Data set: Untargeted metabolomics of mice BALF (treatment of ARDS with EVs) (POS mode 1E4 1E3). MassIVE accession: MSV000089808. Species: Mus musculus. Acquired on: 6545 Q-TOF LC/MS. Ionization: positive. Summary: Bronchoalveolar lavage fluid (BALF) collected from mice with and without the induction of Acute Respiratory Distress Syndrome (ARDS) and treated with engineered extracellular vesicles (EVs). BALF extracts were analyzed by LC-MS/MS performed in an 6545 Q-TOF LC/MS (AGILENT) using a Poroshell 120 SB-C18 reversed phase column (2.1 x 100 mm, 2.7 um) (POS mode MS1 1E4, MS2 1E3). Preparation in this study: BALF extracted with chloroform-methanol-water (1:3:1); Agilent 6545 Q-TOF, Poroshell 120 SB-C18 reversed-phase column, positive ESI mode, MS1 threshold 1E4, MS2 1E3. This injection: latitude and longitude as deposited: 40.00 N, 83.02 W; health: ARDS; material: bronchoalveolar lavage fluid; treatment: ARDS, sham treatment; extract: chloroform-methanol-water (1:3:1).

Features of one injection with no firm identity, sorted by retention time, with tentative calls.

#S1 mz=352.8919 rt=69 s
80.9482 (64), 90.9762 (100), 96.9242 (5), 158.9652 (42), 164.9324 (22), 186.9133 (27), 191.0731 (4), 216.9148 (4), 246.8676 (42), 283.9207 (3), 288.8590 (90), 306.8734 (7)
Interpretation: Likely inorganic or metal-containing ion. (p = 0.80)

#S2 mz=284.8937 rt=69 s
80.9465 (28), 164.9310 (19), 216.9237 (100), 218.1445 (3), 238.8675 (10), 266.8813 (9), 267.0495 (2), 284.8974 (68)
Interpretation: Likely inorganic or metal-containing ion. (p = 0.80)

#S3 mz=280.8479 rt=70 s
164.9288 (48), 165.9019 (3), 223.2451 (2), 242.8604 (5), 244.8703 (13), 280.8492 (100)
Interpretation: Likely inorganic or metal-containing ion. This scan alone may not settle the call. (p = 0.71)

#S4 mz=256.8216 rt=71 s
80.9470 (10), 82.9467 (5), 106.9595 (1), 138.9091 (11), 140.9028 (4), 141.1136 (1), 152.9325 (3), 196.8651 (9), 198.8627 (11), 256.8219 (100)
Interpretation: Likely inorganic or metal-containing ion. (p = 0.80)

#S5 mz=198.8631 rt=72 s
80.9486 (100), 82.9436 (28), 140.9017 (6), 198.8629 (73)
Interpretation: Likely inorganic or metal-containing ion. (p = 0.80)

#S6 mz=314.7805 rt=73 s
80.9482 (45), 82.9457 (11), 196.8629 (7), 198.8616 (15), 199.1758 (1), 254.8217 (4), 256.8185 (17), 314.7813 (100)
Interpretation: Likely inorganic or metal-containing ion. (p = 0.80)

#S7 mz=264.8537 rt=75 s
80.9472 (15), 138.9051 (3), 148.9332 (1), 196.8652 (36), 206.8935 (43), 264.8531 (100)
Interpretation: Likely inorganic or metal-containing ion. (p = 0.80)

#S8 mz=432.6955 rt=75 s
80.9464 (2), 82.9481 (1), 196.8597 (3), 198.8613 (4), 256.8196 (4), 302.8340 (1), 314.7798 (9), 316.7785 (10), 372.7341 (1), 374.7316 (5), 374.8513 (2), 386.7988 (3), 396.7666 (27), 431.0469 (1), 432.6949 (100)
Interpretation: Likely inorganic or metal-containing ion. (p = 0.80)

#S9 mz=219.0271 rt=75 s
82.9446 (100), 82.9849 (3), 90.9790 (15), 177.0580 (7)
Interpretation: Likely inorganic or metal-containing ion. (p = 0.80)

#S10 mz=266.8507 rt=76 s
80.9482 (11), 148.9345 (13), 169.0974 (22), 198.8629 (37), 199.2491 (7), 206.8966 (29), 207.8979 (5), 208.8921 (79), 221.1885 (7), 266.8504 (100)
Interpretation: Likely inorganic or metal-containing ion. (p = 0.80)

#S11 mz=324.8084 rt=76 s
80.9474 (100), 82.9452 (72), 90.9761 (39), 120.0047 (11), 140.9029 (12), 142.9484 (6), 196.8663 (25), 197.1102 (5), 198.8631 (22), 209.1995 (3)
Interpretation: Likely inorganic or metal-containing ion. (p = 0.80)

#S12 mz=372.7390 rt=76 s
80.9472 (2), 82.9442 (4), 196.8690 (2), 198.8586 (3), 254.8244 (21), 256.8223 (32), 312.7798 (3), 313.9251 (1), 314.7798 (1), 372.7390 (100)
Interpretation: Likely inorganic or metal-containing ion. (p = 0.80)

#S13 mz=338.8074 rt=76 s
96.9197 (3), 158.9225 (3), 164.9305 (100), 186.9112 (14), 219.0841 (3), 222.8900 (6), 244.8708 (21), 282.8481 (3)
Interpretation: Likely inorganic or metal-containing ion. (p = 0.80)

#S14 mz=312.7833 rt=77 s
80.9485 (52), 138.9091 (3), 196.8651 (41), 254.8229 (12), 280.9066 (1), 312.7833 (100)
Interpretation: Likely inorganic or metal-containing ion. (p = 0.80)

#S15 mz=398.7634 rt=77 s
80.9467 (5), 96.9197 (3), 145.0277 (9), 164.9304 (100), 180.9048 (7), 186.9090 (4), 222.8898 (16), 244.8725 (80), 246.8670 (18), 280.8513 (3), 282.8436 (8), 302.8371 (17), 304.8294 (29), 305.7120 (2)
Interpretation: Likely inorganic or metal-containing ion. (p = 0.80)

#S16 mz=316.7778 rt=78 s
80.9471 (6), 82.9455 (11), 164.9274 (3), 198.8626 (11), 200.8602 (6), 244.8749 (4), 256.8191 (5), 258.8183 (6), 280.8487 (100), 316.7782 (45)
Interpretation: Likely inorganic or metal-containing ion. (p = 0.80)

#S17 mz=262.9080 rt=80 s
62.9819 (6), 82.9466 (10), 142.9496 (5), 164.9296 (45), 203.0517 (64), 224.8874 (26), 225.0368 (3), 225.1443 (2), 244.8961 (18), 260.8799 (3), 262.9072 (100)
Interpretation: Likely inorganic or metal-containing ion. (p = 0.80)

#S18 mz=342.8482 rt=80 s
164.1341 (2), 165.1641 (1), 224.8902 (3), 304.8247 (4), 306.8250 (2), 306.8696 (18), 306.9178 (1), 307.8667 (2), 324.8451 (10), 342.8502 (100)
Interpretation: Likely inorganic or metal-containing ion. (p = 0.80)

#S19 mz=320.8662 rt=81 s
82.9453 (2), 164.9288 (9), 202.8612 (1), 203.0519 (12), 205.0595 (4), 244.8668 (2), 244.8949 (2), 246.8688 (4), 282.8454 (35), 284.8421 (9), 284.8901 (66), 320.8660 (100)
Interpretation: Likely inorganic or metal-containing ion. (p = 0.80)

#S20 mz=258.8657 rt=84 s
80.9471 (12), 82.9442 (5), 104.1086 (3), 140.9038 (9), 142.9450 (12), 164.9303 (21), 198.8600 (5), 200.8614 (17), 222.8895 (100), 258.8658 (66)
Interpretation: Likely inorganic or metal-containing ion. (p = 0.80)

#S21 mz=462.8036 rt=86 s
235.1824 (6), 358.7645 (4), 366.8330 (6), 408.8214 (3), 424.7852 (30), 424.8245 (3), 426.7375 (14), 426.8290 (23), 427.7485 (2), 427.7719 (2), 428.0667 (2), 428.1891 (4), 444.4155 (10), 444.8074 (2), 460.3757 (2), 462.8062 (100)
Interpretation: Likely inorganic or metal-containing ion. (p = 0.65)

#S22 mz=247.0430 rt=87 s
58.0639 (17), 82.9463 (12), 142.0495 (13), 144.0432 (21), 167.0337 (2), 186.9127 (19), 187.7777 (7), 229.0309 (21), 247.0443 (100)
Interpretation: Precursor loses H2O to 229.0309.

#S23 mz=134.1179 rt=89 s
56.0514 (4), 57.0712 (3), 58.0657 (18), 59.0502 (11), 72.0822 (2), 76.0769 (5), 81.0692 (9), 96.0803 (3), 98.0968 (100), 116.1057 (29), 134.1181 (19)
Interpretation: Ion formula C6H16NO2+; adduct and structure open. Likely class: Organooxygen compounds. This scan alone may not settle the call. (p = 0.98).
Peaks:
  58.0657 C3H8N+
  59.0502 C3H7O+
  81.0692 C6H9+
  98.0968 C6H12N+
  134.1181 precursor

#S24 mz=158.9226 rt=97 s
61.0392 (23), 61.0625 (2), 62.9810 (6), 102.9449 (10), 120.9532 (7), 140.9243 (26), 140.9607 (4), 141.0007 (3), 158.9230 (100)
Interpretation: Likely inorganic or metal-containing ion. (p = 0.65)

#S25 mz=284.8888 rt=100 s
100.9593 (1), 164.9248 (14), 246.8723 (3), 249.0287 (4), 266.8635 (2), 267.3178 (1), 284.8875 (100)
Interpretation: Likely inorganic or metal-containing ion. (p = 0.65)
